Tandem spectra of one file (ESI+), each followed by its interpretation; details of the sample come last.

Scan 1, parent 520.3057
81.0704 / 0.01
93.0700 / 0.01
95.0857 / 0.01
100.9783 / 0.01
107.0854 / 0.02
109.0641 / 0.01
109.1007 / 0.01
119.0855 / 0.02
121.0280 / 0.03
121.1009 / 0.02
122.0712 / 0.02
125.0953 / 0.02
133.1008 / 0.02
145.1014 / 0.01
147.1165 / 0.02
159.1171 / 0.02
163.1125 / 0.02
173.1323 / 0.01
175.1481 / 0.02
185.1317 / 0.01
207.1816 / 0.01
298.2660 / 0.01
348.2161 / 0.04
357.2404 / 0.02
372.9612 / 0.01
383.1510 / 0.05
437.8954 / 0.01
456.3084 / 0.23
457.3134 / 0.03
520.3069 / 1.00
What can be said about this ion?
Tentative composition C27H47NNaO5S+. Estimated probability 0.57. RT 4.4 min.
Assigned peaks: 81.0704 C6H9+ | 93.0700 C7H9+ | 95.0857 C7H11+ | 107.0854 C8H11+ | 109.0641 C7H9O+ | 109.1007 C8H13+ | 119.0855 C9H11+ | 121.0280 C7H5O2+ | 121.1009 C9H13+ | 125.0953 C8H13O+ | 133.1008 C10H13+ | 145.1014 C11H13+ | 147.1165 C11H15+ | 159.1171 C12H15+ | 163.1125 C11H15O+ | 173.1323 C13H17+ | 175.1481 C13H19+ | 185.1317 C14H17+ | 357.2404 C21H34NaO3+ | 456.3084 C26H43NNaO4+ loss of CH4OS | 520.3069 C27H47NNaO5S+ (precursor)

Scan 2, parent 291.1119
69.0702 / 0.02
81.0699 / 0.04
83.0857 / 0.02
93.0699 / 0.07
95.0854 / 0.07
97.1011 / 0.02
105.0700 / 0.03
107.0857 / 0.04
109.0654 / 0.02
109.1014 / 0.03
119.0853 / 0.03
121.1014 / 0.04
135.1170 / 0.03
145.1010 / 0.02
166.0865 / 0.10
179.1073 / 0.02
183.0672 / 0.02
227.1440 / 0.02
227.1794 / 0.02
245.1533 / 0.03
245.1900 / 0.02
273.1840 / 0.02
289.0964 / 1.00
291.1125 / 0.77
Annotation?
Low-mass fragments fit 95.0854 C7H11+, 93.0699 C7H9+. Tentative formulas, best first: C18H15N2O2+ (80% of fragment height). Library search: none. RT 4.4 min.

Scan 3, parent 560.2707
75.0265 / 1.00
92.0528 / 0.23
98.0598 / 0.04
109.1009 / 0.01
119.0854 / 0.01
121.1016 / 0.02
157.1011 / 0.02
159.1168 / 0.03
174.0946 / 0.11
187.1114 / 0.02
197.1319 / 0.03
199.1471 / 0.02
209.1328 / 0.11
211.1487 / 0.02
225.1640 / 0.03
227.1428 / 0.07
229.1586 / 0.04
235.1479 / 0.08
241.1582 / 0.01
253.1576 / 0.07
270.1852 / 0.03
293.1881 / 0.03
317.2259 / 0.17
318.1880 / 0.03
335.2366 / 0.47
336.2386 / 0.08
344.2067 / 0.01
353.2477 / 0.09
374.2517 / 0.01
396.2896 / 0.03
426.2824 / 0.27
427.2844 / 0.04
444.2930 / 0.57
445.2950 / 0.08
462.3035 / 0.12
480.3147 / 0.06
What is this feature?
Tentative composition C27H46NO7S2+. Estimated probability 0.67. RT 4.4 min.
Chance of each structure for C27H45NO7S2 [M+H]+: CSCCNC(=O)CCC(C)C1CCC2C3C(=O)CC4CC(OS(=O)(=O)O)CCC4(C)C3CC(O)C12C (in silico) (0.12) | not listed (0.88)
Assigned peaks: 75.0265 C3H7S+ | 92.0528 C3H10NS+ | 98.0598 C5H8NO+ | 174.0946 C8H16NOS+ | 209.1328 C16H17+ | 227.1428 C16H19O+ | 229.1586 C16H21O+ | 235.1479 C18H19+ | 253.1576 C18H21O+ | 317.2259 C24H29+ | 335.2366 C24H31O+ | 353.2477 C24H33O2+ | 462.3035 C27H44NO3S+ loss of H2O4S | 480.3147 C27H46NO4S+ loss of SO3

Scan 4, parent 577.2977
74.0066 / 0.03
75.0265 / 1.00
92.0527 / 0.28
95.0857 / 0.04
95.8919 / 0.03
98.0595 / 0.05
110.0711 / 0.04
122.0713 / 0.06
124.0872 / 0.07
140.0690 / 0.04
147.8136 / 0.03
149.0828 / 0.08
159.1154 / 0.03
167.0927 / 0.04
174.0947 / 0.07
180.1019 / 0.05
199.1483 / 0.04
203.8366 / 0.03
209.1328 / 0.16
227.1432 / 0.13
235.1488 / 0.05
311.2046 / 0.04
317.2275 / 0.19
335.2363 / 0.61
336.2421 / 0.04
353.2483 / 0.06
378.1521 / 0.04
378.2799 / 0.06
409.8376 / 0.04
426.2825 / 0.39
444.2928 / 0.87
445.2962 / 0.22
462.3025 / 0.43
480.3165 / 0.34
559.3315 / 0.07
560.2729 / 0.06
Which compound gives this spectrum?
Likely formula C27H45NO7S2 ([M+NH4]+, ion C27H49N2O7S2+). Estimated probability 0.87. RT 4.4 min.
Chance of each structure for C27H45NO7S2 [M+NH4]+: CSCCNC(=O)CCC(C)C1CCC2C3C(=O)CC4CC(OS(=O)(=O)O)CCC4(C)C3CC(O)C12C (in silico) (0.20) | not listed (0.80)
Assigned peaks: 75.0265 C3H7S+ | 92.0527 C3H10NS+ | 95.0857 C7H11+ | 98.0595 C5H8NO+ | 174.0947 C8H16NOS+ | 180.1019 C10H14NO2+ | 199.1483 C15H19+ | 227.1432 C16H19O+ | 235.1488 C18H19+ | 317.2275 C24H29+ | 378.2799 C26H36NO+ | 560.2729 C27H46NO7S2+ loss of NH3

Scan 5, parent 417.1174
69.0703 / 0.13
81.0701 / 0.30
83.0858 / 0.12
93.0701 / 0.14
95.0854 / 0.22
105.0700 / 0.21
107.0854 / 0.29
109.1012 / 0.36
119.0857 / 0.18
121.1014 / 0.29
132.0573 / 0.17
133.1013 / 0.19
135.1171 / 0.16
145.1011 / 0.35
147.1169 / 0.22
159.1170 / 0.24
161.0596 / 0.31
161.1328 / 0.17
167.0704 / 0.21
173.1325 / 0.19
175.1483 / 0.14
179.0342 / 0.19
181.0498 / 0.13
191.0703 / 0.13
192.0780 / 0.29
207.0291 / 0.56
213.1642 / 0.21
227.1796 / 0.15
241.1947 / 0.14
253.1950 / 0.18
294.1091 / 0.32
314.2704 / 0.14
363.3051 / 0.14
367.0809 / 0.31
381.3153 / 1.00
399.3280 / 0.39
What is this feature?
Low-mass fragments fit 173.1325 C13H17+, 161.1328 C12H17+, 159.1170 C12H15+, 147.1169 C11H15+, 145.1011 C11H13+, 135.1171 C10H15+, 133.1013 C10H13+, 121.1014 C9H13+, 119.0857 C9H11+, 109.1012 C8H13+, 107.0854 C8H11+, 105.0700 C8H9+, 95.0854 C7H11+, 93.0701 C7H9+, 83.0858 C6H11+, 81.0701 C6H9+, 69.0703 C5H9+. No confident formula. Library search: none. RT 4.4 min.

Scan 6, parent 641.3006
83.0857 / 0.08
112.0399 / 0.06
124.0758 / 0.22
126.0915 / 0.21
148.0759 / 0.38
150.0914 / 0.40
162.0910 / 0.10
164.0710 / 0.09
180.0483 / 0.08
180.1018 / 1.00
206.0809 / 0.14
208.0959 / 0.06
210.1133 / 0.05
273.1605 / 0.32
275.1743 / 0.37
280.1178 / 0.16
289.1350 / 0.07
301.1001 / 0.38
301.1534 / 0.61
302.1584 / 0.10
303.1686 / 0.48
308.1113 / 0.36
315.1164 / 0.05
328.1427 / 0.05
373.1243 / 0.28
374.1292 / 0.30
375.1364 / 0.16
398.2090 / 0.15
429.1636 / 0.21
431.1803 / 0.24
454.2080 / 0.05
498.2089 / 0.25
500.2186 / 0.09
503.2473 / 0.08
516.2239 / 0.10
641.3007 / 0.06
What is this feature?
Low-mass fragments fit 150.0914 C9H12NO+, 126.0915 C7H12NO+, 124.0758 C7H10NO+, 112.0399 C5H6NO2+, 83.0857 C6H11+. No confident formula. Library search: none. RT 4.5 min.

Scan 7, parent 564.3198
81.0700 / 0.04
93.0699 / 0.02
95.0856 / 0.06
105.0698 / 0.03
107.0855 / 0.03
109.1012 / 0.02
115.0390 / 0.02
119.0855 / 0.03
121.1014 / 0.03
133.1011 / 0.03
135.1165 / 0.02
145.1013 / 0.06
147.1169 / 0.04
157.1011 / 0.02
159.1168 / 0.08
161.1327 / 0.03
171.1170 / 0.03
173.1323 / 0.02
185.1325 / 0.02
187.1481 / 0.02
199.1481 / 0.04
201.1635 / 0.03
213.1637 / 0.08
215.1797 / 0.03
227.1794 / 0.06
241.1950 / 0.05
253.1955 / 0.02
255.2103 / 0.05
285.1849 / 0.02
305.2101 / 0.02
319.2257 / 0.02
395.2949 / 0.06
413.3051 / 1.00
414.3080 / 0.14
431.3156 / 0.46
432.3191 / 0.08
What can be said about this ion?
Likely formula C27H46O9S ([M+NH4]+, ion C27H50NO9S+). RT 4.5 min.

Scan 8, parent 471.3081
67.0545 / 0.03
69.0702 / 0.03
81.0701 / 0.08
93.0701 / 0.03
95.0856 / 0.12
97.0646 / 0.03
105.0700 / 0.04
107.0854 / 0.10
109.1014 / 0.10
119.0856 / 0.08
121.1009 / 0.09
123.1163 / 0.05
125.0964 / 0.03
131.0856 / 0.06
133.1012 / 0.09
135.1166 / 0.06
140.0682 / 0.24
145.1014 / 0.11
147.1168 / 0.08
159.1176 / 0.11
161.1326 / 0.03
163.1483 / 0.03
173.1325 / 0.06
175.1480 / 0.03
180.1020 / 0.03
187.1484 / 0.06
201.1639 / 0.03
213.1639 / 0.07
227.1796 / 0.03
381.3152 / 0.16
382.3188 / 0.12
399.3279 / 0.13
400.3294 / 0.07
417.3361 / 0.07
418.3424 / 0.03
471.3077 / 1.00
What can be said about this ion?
Tentative composition C27H44NaO5+. Estimated probability 0.69. RT 4.5 min.
Chance of each structure for C27H44O5 [M+Na]+: CC(=CCCC(C)C1CCC2C3C(O)CC4CC(O)CCC4(C)C3CC(O)C12C)C(=O)O (0.14) | 2-Deoxyecdysone, CC(C(O)CCC(C)(C)O)C1CCC2(O)C3=CC(=O)C4CC(O)CCC4(C)C3CCC12C (0.06) | not listed (0.80)
Assigned peaks: 67.0545 C5H7+ | 69.0702 C5H9+ | 81.0701 C6H9+ | 93.0701 C7H9+ | 95.0856 C7H11+ | 97.0646 C6H9O+ | 105.0700 C8H9+ | 107.0854 C8H11+ | 109.1014 C8H13+ | 119.0856 C9H11+ | 121.1009 C9H13+ | 123.1163 C9H15+ | 125.0964 C8H13O+ | 131.0856 C10H11+ | 133.1012 C10H13+ | 135.1166 C10H15+ | 145.1014 C11H13+ | 147.1168 C11H15+ | 159.1176 C12H15+ | 161.1326 C12H17+ | 163.1483 C12H19+ | 173.1325 C13H17+ | 175.1480 C13H19+ | 187.1484 C14H19+ | 201.1639 C15H21+ | 213.1639 C16H21+ | 227.1796 C17H23+ | 382.3188 C25H43NaO+• | 471.3077 C27H44NaO5+ (precursor)

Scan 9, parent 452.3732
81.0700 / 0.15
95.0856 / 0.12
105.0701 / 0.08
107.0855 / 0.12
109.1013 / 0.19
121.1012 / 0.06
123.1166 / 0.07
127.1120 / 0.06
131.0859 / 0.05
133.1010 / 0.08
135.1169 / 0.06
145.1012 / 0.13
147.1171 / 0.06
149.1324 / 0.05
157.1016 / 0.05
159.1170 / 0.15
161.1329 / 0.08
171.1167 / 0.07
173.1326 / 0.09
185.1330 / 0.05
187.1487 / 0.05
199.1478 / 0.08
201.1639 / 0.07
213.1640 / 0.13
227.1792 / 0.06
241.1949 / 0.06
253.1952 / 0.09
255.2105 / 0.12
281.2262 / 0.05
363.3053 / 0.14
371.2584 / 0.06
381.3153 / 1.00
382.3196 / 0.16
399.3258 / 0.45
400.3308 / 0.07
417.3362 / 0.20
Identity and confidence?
Likely formula C27H46O4 ([M+NH4]+, ion C27H50NO4+). Estimated probability 0.97. RT 4.5 min.
Chance of each structure for C27H46O4 [M+NH4]+: 3alpha,7alpha,12alpha-trihydroxy-5beta-cholestan-26-al, CC(C=O)CCCC(C)C1CCC2C3C(O)CC4CC(O)CCC4(C)C3CC(O)C12C (0.12) | 5-Cholestene-3beta,7alpha,12alpha,25-tetrol, CC(CCCC(C)(C)O)C1CCC2C3C(O)C=C4CC(O)CCC4(C)C3CC(O)C12C (0.04) | CC(CCC(O)C(C)(C)O)C1CCC2C3C(O)CC4CC(=O)CCC4(C)C3CCC12C (0.03) | not listed (0.81)
Assigned peaks: 81.0700 C6H9+ | 95.0856 C7H11+ | 105.0701 C8H9+ | 107.0855 C8H11+ | 109.1013 C8H13+ | 121.1012 C9H13+ | 123.1166 C9H15+ | 127.1120 C8H15O+ | 131.0859 C10H11+ | 133.1010 C10H13+ | 135.1169 C10H15+ | 145.1012 C11H13+ | 147.1171 C11H15+ | 149.1324 C11H17+ | 157.1016 C12H13+ | 159.1170 C12H15+ | 161.1329 C12H17+ | 171.1167 C13H15+ | 173.1326 C13H17+ | 185.1330 C14H17+ | 187.1487 C14H19+ | 199.1478 C15H19+ | 201.1639 C15H21+ | 213.1640 C16H21+ | 227.1792 C17H23+ | 241.1949 C18H25+ | 363.3053 C27H39+ loss of H11NO4 | 381.3153 C27H41O+ loss of H9NO3 | 399.3258 C27H43O2+ loss of 2 H2O + NH3 | 417.3362 C27H45O3+ loss of H2O + NH3

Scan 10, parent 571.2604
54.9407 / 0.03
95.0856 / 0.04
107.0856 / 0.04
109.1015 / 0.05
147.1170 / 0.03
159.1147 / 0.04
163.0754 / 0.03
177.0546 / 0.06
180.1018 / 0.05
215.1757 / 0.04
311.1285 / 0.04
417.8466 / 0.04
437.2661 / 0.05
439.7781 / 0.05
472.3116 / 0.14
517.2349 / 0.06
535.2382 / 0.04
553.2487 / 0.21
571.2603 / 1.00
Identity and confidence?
Mass differences fit H2O to 553.2487, 2 H2O to 535.2382. Low-mass fragments fit 147.1170 C11H15+, 109.1015 C8H13+, 107.0856 C8H11+, 95.0856 C7H11+. No confident formula. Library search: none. RT 4.5 min.

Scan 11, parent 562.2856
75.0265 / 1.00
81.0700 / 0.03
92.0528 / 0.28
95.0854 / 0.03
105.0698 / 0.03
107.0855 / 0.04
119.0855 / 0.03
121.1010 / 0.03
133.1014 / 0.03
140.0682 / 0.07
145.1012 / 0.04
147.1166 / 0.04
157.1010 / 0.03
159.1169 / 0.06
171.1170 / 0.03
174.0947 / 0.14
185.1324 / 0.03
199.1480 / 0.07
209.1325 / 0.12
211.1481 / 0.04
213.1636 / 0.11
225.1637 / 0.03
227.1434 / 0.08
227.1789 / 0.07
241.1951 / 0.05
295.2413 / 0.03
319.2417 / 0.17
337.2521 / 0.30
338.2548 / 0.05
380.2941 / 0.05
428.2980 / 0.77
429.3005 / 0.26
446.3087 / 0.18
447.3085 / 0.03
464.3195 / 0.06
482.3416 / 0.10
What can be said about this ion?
Likely formula C27H47NO7S2 ([M+H]+, ion C27H48NO7S2+). Likely class: Steroids and steroid derivatives. Estimated probability 0.74. RT 4.5 min.
Chance of each structure for C27H47NO7S2 [M+H]+: CSCCNC(=O)CCC(C)C1CCC2C3C(O)CC4CC(OS(=O)(=O)O)CCC4(C)C3CC(O)C12C (in silico) (0.12) | CSCCNC(=O)CCC(C)C1CCC2C3C(OS(=O)(=O)O)CC4CC(O)CCC4(C)C3CC(O)C12C (in silico) (0.04) | not listed (0.84)
Assigned peaks: 75.0265 C3H7S+ | 92.0528 C3H10NS+ | 159.1169 C12H15+ | 174.0947 C8H16NOS+ | 199.1480 C15H19+ | 209.1325 C16H17+ | 213.1636 C16H21+ | 227.1434 C16H19O+ | 227.1789 C17H23+ | 241.1951 C18H25+ | 319.2417 C24H31+ | 337.2521 C24H33O+ | 380.2941 C26H38NO+ | 464.3195 C27H46NO3S+ loss of H2O4S

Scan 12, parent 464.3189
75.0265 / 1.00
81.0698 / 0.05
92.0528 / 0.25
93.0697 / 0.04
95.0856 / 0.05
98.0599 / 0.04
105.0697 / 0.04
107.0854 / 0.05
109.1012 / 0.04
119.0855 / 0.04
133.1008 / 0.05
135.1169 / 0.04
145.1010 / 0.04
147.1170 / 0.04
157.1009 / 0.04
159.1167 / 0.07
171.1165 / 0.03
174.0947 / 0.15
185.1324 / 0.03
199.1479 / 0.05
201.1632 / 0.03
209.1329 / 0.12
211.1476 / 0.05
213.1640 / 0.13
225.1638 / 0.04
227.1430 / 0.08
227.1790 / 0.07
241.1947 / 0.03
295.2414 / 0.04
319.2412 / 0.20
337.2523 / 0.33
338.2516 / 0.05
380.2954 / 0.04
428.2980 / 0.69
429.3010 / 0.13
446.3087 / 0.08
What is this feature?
Tentatively CSCCNC(=O)CCC(C)C1CCC2C3C(O)CC4CC(O)CCC4(C)C3CC(O)C12C (C27H47NO4S, [M+H-H2O]+). Estimated probability 0.58. RT 4.5 min.
Chance of each structure for C27H47NO4S [M+H-H2O]+: CSCCNC(=O)CCC(C)C1CCC2C3C(O)CC4CC(O)CCC4(C)C3CC(O)C12C (0.58) | CSCCNC(=O)CCC(C)C1CCC2C3C(O)C(O)C4CC(O)CCC4(C)C3CCC12C (0.09) | not listed (0.33)
Assigned peaks: 75.0265 C3H7S+ | 81.0698 C6H9+ | 92.0528 C3H10NS+ | 93.0697 C7H9+ | 95.0856 C7H11+ | 105.0697 C8H9+ | 107.0854 C8H11+ | 109.1012 C8H13+ | 119.0855 C9H11+ | 133.1008 C10H13+ | 135.1169 C10H15+ | 147.1170 C11H15+ | 157.1009 C12H13+ | 159.1167 C12H15+ | 174.0947 C8H16NOS+ | 199.1479 C15H19+ | 209.1329 C16H17+ | 211.1476 C16H19+ | 213.1640 C16H21+ | 225.1638 C17H21+ | 227.1430 C16H19O+ | 227.1790 C17H23+ | 319.2412 C24H31+ | 337.2523 C24H33O+ | 338.2516 C20H36NOS+ | 428.2980 C27H42NOS+ loss of 2 H2O | 446.3087 C27H44NO2S+ loss of H2O

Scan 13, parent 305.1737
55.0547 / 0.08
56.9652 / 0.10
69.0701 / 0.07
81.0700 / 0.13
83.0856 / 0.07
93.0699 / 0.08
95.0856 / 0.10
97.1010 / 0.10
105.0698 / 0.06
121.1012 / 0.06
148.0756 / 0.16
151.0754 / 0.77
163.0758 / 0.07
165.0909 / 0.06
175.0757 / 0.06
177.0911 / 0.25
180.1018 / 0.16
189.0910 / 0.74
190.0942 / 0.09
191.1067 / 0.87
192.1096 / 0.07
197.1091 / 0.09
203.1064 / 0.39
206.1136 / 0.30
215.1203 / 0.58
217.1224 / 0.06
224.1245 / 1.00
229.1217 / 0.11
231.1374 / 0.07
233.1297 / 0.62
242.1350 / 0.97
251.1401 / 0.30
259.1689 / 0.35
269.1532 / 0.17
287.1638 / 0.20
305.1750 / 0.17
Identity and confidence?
Tentative composition C18H25O4+. RT 4.5 min.

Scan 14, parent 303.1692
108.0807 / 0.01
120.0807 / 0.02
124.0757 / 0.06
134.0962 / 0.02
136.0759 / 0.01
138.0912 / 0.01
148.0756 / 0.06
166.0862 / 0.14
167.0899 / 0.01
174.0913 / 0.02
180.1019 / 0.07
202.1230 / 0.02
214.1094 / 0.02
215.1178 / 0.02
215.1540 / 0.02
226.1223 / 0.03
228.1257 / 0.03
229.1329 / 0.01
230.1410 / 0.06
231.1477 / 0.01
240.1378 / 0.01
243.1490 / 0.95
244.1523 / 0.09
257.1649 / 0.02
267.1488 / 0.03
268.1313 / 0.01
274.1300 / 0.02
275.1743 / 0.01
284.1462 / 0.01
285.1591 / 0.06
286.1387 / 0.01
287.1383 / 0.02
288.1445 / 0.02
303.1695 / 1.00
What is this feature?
[M+H]+ of C17H22N2O3; a weak lead is CCC1=C(C)C(=O)NC1=Cc1[nH]c(C)c(CCC(=O)O)c1C or something close to it. Estimated probability 0.52. RT 4.6 min.
Chance of each structure for C17H22N2O3 [M+H]+: CCC1=C(C)C(=O)NC1=Cc1[nH]c(C)c(CCC(=O)O)c1C (0.29) | CCC1=C(CC)C(=Cc2[nH]cc(CCC(=O)O)c2C)NC1=O (0.05) | CCC1=C(C)C(=O)NC1=Cc1cc(C)c(CCCC(=O)O)[nH]1 (0.04) | not listed (0.62)
Assigned peaks: 124.0757 C7H10NO+ | 148.0756 C9H10NO+ | 166.0862 C9H12NO2+ | 180.1019 C10H14NO2+ | 243.1490 C15H19N2O+ loss of C2H4O2 | 285.1591 C17H21N2O2+ loss of H2O | 303.1695 C17H23N2O3+ (precursor)

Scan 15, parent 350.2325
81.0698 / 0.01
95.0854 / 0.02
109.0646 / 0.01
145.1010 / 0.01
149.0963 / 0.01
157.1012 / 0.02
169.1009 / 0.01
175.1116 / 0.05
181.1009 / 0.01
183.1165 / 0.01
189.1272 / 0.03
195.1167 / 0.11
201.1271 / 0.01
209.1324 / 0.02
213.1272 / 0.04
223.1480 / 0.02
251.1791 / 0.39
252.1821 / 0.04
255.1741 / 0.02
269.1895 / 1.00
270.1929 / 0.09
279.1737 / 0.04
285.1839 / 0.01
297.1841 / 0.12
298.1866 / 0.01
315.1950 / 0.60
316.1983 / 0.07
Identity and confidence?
[M+NH4]+ of C20H28O4; a weak lead is CC(C)(O)c1ccc2c(c1)C(O)CC1C(C)(C(=O)O)CCCC21C or something close to it. Estimated probability 0.65. RT 4.6 min.
Chance of each structure for C20H28O4 [M+NH4]+: CC(C)(O)c1ccc2c(c1)C(O)CC1C(C)(C(=O)O)CCCC21C (0.28) | CC(CO)c1ccc2c(c1)C(O)CC1C(C)(C(=O)O)CCCC21C (0.12) | 1beta,7beta-Dihydroxydehydroabietic acid, CC(C)c1ccc2c(c1)C(O)CC1C(C)(C(=O)O)CCC(O)C21C (0.05) | CC(C)(O)c1ccc2c(c1)CCC1C(C)(C(=O)O)CCC(O)C21C (0.03) | CC(O)(CO)c1ccc2c(c1)CCC1C(C)(C(=O)O)CCCC21C (0.03) | not listed (0.49)
Assigned peaks: 175.1116 C12H15O+ | 251.1791 C19H23+ loss of CH9NO4 | 269.1895 C19H25O+ loss of CH7NO3 | 297.1841 C20H25O2+ loss of 2 H2O + NH3 | 315.1950 C20H27O3+ loss of H2O + NH3

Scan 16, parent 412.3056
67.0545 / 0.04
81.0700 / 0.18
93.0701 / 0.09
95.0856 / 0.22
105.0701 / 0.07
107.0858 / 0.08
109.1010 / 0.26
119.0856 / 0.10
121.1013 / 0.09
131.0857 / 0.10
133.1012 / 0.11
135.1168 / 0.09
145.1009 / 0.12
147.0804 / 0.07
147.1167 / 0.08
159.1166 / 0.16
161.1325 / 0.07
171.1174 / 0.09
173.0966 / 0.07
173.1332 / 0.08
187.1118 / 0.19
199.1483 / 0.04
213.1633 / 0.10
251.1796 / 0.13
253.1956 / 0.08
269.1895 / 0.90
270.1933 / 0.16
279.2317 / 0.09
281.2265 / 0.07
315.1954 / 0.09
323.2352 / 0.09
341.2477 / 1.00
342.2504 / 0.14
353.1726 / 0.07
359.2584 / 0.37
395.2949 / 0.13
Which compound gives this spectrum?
Likely Norcholic acid, CC(CC(=O)O)C1CCC2C3C(O)CC4CC(O)CCC4(C)C3CC(O)C12C or a close isomer (C23H38O5, [M+NH4]+). This scan alone may not settle the call. Estimated probability 0.83. RT 4.6 min.
Chance of each structure for C23H38O5 [M+NH4]+: Norcholic acid, CC(CC(=O)O)C1CCC2C3C(O)CC4CC(O)CCC4(C)C3CC(O)C12C (0.48) | CC(CCC(=O)O)C1CCC2C1C(O)CC1C2C(O)CC2CC(O)CCC21C (0.07) | CC(CCC(=O)O)C1CCC2C3C(O)CC4CC(O)CCC4C3CC(O)C12C (0.05) | Noravicholic acid, CC(CC(=O)O)C1C(O)CC2C3C(O)CC4CC(O)CCC4(C)C3CCC21C (0.04) | CC(CCC(=O)O)C1C(O)CC2C1CCC1C2C(O)CC2CC(O)CCC21C (0.04) | not listed (0.32)
Assigned peaks: 67.0545 C5H7+ | 81.0700 C6H9+ | 93.0701 C7H9+ | 95.0856 C7H11+ | 105.0701 C8H9+ | 107.0858 C8H11+ | 109.1010 C8H13+ | 119.0856 C9H11+ | 121.1013 C9H13+ | 131.0857 C10H11+ | 133.1012 C10H13+ | 135.1168 C10H15+ | 145.1009 C11H13+ | 147.0804 C10H11O+ | 147.1167 C11H15+ | 159.1166 C12H15+ | 161.1325 C12H17+ | 171.1174 C13H15+ | 173.0966 C12H13O+ | 173.1332 C13H17+ | 187.1118 C13H15O+ | 199.1483 C15H19+ | 213.1633 C16H21+ | 279.2317 C18H31O2+ | 281.2265 C21H29+ | 341.2477 C23H33O2+ loss of H9NO3 | 359.2584 C23H35O3+ loss of 2 H2O + NH3

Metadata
Source: Mus musculus
Mass spectrometer: Q Exactive
Study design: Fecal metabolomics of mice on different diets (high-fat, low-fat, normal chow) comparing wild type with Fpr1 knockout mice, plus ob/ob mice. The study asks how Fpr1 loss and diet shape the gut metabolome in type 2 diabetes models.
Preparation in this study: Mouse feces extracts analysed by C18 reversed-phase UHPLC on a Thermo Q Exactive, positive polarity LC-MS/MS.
Medium: high-fat diet
Material: feces
Genotype: wild type
Title: SEED - Fpr1
Tags: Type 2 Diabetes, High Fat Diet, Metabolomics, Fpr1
